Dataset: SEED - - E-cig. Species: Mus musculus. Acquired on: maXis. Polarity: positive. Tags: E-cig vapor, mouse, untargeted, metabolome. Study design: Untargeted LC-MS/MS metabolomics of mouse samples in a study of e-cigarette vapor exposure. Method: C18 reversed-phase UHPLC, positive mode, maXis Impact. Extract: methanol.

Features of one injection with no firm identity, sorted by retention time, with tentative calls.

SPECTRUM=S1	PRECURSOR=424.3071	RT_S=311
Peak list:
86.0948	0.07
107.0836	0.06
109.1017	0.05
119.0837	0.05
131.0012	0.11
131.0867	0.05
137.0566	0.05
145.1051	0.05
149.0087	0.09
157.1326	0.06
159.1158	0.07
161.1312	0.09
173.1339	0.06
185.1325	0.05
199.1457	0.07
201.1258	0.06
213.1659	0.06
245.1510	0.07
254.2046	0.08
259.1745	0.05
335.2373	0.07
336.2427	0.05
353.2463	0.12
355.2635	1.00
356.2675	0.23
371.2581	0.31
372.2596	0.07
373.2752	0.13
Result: Best ion formula, uncertain: C24H42NO5+.

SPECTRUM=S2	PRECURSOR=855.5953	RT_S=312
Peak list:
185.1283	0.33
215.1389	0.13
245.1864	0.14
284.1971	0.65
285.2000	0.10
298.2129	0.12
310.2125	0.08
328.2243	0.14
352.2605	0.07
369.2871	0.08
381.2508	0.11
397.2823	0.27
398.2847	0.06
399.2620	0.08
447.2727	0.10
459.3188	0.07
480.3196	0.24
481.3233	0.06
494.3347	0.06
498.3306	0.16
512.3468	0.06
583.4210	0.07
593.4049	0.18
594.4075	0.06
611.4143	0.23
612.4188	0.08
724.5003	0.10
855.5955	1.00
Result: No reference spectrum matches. No formula scored well.

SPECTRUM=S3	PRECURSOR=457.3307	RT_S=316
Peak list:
95.0854	0.45 C7H11+
105.0688	0.32 C8H9+
107.0842	0.38 C8H11+
109.0995	0.36 C8H13+
119.0839	0.64 C9H11+
121.1004	0.43 C9H13+
133.0992	0.71 C10H13+
135.1145	0.55 C10H15+
145.1007	0.59 C11H13+
147.1160	0.69 C11H15+
149.1313	0.43 C11H17+
159.1155	0.80 C12H15+
161.1303	0.65 C12H17+
163.1458	0.33 C12H19+
173.1307	0.82 C13H17+
175.1464	0.64 C13H19+
177.1618	0.28 C13H21+
185.1317	0.37 C14H17+
187.1465	0.88 C14H19+
189.1622	1.00 C14H21+
199.1483	0.32 C15H19+
201.1627	0.59 C15H21+
203.1775	0.37 C15H23+
217.1581	0.29 C15H21O+
233.1519	0.33 C15H21O2+
245.1506	0.28 C16H21O2+
273.1832	0.38 C18H25O2+ (loss of C11H20O2)
439.3164	0.34 C29H43O3+ (loss of H2O)
Result: Likely formula C29H44O4 ([M+H]+, ion C29H45O4+).
Structure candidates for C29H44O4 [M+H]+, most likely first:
  30-Norhederagenin, C=C1CCC2(C(=O)O)CCC3(C)C(=CCC4C5(C)CCC(O)C(C)(CO)C5CCC43C)C2C1 (17%)
  something else (83%)

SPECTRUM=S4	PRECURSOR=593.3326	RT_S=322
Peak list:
124.0750	0.07 C7H10NO+
180.1004	1.00 C10H14NO2+
181.1041	0.09
303.1693	0.62
304.1726	0.12
343.1647	0.13
344.1704	0.08
468.2492	0.10
Result: Tentatively Urobilinogen, CCC1=C(C)C(Cc2[nH]c(Cc3[nH]c(CC4NC(=O)C(C)=C4CC)c(C)c3CCC(=O)O)c(CCC(=O)O)c2C)NC1=O (C33H44N4O6, [M+H]+). Class: Tetrapyrroles and derivatives.
Structure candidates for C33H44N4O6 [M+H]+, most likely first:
  Urobilinogen, CCC1=C(C)C(Cc2[nH]c(Cc3[nH]c(CC4NC(=O)C(C)=C4CC)c(C)c3CCC(=O)O)c(CCC(=O)O)c2C)NC1=O (65%)
  CCC1=C(C)C(Cc2[nH]c(Cc3[nH]c(CC4NC(=O)C(CC)=C4C)c(C)c3CCC(=O)O)c(CCC(=O)O)c2C)NC1=O (6%)
  something else (29%)

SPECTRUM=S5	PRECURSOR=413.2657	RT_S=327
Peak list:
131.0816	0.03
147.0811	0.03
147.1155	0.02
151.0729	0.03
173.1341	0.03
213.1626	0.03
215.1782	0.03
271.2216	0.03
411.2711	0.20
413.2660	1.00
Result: Composition C24H38NaO4+; not identified further. This ion alone may not settle the call.

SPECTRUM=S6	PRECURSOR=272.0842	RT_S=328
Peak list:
196.0865	0.03
214.0416	0.08 C11H8N3S+ (loss of C3H6O)
224.0804	0.10 C13H10N3O+ (loss of CH4S)
229.0419	0.09 C12H9N2OS+ (loss of C2H5N)
229.0655	0.06
242.0361	0.17 C12H8N3OS+ (loss of C2H6)
243.0385	0.04
257.0602	1.00
258.0644	0.13
259.0561	0.04
272.0841	0.21 C14H14N3OS+ precursor
Result: Tentatively COc1cc(SC)ccc1-c1nc2ccncc2[nH]1 (C14H13N3OS, [M+H]+).
Structure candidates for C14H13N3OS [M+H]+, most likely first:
  COc1cc(SC)ccc1-c1nc2ccncc2[nH]1 (59%)
  something else (41%)

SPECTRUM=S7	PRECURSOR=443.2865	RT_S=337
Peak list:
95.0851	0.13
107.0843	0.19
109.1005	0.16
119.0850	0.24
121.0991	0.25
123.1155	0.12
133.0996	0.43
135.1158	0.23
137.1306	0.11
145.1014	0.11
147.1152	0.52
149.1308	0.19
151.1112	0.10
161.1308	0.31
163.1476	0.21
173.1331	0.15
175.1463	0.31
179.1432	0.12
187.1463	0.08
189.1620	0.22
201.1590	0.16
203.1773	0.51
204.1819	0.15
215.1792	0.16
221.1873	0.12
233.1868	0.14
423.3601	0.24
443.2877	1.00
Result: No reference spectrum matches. No formula scored well. By mass alone: 163.1476 C12H19+, 135.1158 C10H15+, 119.0850 C9H11+, 109.1005 C8H13+, 95.0851 C7H11+.

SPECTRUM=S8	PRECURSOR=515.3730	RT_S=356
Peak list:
95.0849	0.22 C7H11+
107.0845	0.38 C8H11+
119.0834	0.29 C9H11+
121.1004	0.37 C9H13+
123.1151	0.14 C9H15+
124.0375	1.00
131.0839	0.15 C10H11+
133.0999	0.45 C10H13+
135.1161	0.45 C10H15+
145.0995	0.23 C11H13+
147.1157	0.23 C11H15+
149.1326	0.19 C11H17+
157.0980	0.13
159.1147	0.26 C12H15+
161.1306	0.25 C12H17+
163.1465	0.22 C12H19+
171.1155	0.15 C13H15+
173.1308	0.42 C13H17+
175.1475	0.20 C13H19+
187.1464	0.28 C14H19+
189.1614	0.26 C14H21+
199.1473	0.19 C15H19+
201.1649	0.24
215.1786	0.16 C16H23+
217.1567	0.14 C15H21O+
419.3263	0.16 C30H43O+ (loss of C2H8O4)
437.3426	0.19
513.3193	0.42
Result: Composition C32H51O5+; not identified further.

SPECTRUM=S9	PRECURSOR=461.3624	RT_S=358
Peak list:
109.0986	0.22
119.0846	0.24 C9H11+
121.1001	0.26 C9H13+
133.0997	0.41 C10H13+
135.1160	0.25 C10H15+
147.1161	0.50 C11H15+
149.1310	0.34 C11H17+
159.1153	0.51 C12H15+
161.1313	0.44 C12H17+
173.1308	0.31 C13H17+
175.1468	0.41 C13H19+
177.1608	0.33 C13H21+
187.1476	0.24 C14H19+
189.1615	0.54 C14H21+
193.1566	0.22 C13H21O+
201.1631	0.25 C15H21+
215.1768	0.22 C16H23+
357.2774	0.53 C24H37O2+ (loss of C5H12O2)
358.2819	0.29
367.2967	0.71 C26H39O+ (loss of C3H10O3)
368.3015	0.23
407.3285	0.31 C29H43O+ (loss of 3 H2O)
413.2370	0.42
425.3418	0.31
431.2447	1.00
432.2473	0.23
449.2571	0.84
450.2595	0.33
Result: Best ion formula, uncertain: C29H49O4+.

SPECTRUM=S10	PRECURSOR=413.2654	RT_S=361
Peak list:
107.0844	0.02 C8H11+
119.0842	0.05 C9H11+
133.1004	0.04 C10H13+
135.1155	0.04 C10H15+
145.0979	0.03
147.1175	0.03
159.1174	0.04
161.1340	0.02
173.1313	0.03 C13H17+
177.1275	0.02
199.1425	0.03
211.1466	0.03 C16H19+
213.1621	0.04 C16H21+
221.1578	0.02
227.1760	0.02
241.1935	0.02 C18H25+ (loss of C6H13NaO4)
247.1692	0.04 C16H23O2+ (loss of C8H15NaO2)
259.1663	0.02
261.1818	0.03
319.2351	0.03
337.2494	0.09
338.2552	0.03
355.2640	0.10
356.2594	0.04
357.2770	0.03
373.2724	0.04 C24H37O3+ (loss of HNaO)
411.2164	0.04
413.2654	1.00 C24H38NaO4+ precursor
Result: Best ion formula, uncertain: C24H38NaO4+. The call may need more than this one scan.
Structure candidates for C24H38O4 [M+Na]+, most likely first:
  Apocholic acid, CC(CCC(=O)O)C1CCC2=C3CCC4CC(O)CCC4(C)C3CC(O)C21C (24%)
  7alpha-hydroxy-3-oxo-5beta-cholan-24-oate, CC(CCC(=O)O)C1CCC2C3C(O)CC4CC(=O)CCC4(C)C3CCC12C (4%)
  something else (72%)

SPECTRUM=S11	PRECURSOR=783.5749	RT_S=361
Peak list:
337.2516	0.31 C24H33O+
338.2545	0.10
355.2615	1.00 C24H35O2+
356.2661	0.33
357.2766	0.35 C24H37O2+
358.2807	0.05
373.2727	0.45 C24H37O3+
374.2771	0.13
393.2573	0.04
Result: Tentatively CC(CCC(=O)O)C1CCC2C3C(O)CC4CC(OC(=O)CCC(C)C5CCC6C7C(O)CC8CC(O)CCC8(C)C7CC(O)C56C)CCC4(C)C3CCC12C or a related isomer (C48H78O8, [M+H]+).
Structure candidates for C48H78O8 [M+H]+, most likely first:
  CC(CCC(=O)O)C1CCC2C3C(O)CC4CC(OC(=O)CCC(C)C5CCC6C7C(O)CC8CC(O)CCC8(C)C7CC(O)C56C)CCC4(C)C3CCC12C (42%)
  CC(CCC(=O)OC1CCC2(C)C(C1)CC(O)C1C2CC(O)C2(C)C(C(C)CCC(=O)O)CCC12)C1CCC2C3CCC4CC(O)CCC4(C)C3CC(O)C12C (12%)
  CC(CCC(=O)OC1CCC2(C)C(C1)CC(O)C1C2CC(O)C2(C)C(C(C)CCC(=O)O)CCC12)C1CCC2C3C(O)CC4CC(O)CCC4(C)C3CCC12C (7%)
  something else (39%)

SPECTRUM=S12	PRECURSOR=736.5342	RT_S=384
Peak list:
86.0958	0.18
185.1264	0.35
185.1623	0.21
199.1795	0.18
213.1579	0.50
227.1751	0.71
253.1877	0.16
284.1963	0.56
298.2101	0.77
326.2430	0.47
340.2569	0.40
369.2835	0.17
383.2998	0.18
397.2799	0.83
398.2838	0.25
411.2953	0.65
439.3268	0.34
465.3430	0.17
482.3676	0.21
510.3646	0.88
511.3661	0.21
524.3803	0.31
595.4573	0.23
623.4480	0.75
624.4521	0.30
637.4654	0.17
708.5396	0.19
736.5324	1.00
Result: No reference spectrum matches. No formula scored well. Neutral losses: CO to 708.5396. By mass alone: 86.0958 C5H12N+. Commonly read as 86.0958 (leucine or isoleucine immonium), though other structures fit.

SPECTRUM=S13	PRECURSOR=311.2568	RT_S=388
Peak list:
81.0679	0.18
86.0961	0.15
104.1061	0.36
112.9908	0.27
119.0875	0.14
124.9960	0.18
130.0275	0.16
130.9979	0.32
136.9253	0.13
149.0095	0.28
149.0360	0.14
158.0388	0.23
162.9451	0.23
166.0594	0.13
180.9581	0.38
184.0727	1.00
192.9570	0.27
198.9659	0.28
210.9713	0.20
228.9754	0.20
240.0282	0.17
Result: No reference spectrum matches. No formula scored well. By mass alone: 104.1061 C5H14NO+, 86.0961 C5H12N+. Commonly read as 104.1061 (choline), though other structures fit.

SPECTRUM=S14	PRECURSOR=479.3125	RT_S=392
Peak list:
121.0999	0.05 C9H13+
135.1178	0.04
149.0916	0.06 C8H14NaO+
173.1291	0.04
479.3127	1.00 C29H44NaO4+ precursor
Result: Best ion formula, uncertain: C29H44NaO4+.

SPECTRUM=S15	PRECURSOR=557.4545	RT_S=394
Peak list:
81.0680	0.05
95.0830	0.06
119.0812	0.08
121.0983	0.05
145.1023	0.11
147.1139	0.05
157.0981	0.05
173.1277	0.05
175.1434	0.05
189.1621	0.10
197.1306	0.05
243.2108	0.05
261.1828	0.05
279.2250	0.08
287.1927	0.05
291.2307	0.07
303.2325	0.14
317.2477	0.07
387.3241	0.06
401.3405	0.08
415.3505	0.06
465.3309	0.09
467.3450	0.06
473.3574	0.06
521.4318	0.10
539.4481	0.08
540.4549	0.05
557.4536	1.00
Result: Best ion formula, uncertain: C36H61O4+.

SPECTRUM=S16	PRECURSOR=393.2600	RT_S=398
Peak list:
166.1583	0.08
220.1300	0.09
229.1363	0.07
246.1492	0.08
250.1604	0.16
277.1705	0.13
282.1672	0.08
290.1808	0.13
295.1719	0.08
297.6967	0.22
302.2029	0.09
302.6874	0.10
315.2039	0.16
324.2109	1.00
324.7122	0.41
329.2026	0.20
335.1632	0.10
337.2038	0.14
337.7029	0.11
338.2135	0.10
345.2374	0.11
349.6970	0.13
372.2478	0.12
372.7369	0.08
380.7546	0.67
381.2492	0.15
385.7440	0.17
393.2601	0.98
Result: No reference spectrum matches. No formula scored well. By mass alone: 166.1583 C11H20N+.

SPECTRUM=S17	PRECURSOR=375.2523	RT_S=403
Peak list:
123.0770	0.03
149.0949	0.05 C10H13O+
151.0739	1.00 C9H11O2+
152.0782	0.10
165.0892	0.04 C10H13O2+
177.0911	0.04
191.1050	0.15 C12H15O2+ (loss of C11H20O2)
205.1202	0.05 C13H17O2+ (loss of C10H18O2)
333.1731	0.04
Result: Tentatively CC(=CCCC1(C)CCc2cc(O)c(C)c(C)c2O1)CCCC(C)C(=O)O (C23H34O4, [M+H]+).
Structure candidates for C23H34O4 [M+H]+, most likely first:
  CC(=CCCC1(C)CCc2cc(O)c(C)c(C)c2O1)CCCC(C)C(=O)O (58%)
  something else (42%)

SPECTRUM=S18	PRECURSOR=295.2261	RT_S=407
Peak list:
79.0533	0.17 C6H7+
81.0336	0.67 C5H5O+
81.0696	0.30 C6H9+
83.0485	0.10 C5H7O+
91.0532	0.20 C7H7+
93.0689	0.35 C7H9+
95.0486	0.36 C6H7O+
95.0845	0.18 C7H11+
105.0688	0.19 C8H9+ (loss of C10H22O3)
107.0844	0.35 C8H11+ (loss of C10H20O3)
109.0640	0.20 C7H9O+ (loss of C11H22O2)
109.1007	0.28 C8H13+ (loss of C10H18O3)
119.0850	0.23 C9H11+ (loss of C9H20O3)
121.0997	0.10 C9H13+ (loss of C9H18O3)
123.1162	0.14 C9H15+ (loss of C9H16O3)
125.0944	0.09 C8H13O+ (loss of C10H18O2)
133.1001	0.45 C10H13+ (loss of C8H18O3)
135.0797	0.09 C9H11O+ (loss of C9H20O2)
135.1162	0.13 C10H15+ (loss of C8H16O3)
147.1148	0.20 C11H15+ (loss of C7H16O3)
151.1104	1.00 C10H15O+ (loss of C8H16O2)
152.1142	0.15
161.1291	0.16
165.1263	0.72 C11H17O+ (loss of C7H14O2)
166.1336	0.10
179.1429	0.13 C12H19O+ (loss of C6H12O2)
249.2184	0.20 C17H29O+ (loss of CH2O2)
277.2131	0.31 C18H29O2+ (loss of H2O)
Result: Likely the lipid FA 18:3;O (C18H30O3, [M+H]+).

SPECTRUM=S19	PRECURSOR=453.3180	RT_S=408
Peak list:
95.0808	0.05
115.0351	0.15 C3H8NaO3+
135.1120	0.04
351.1842	0.04
453.3178	1.00 C24H46NaO6+ precursor
Result: Likely formula C24H46O6 ([M+Na]+, ion C24H46NaO6+).
Structure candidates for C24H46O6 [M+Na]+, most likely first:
  Sorbitan stearate, CCCCCCCCCCCCCCCCCC(=O)OCC(O)C1OCC(O)C1O (38%)
  something else (62%)
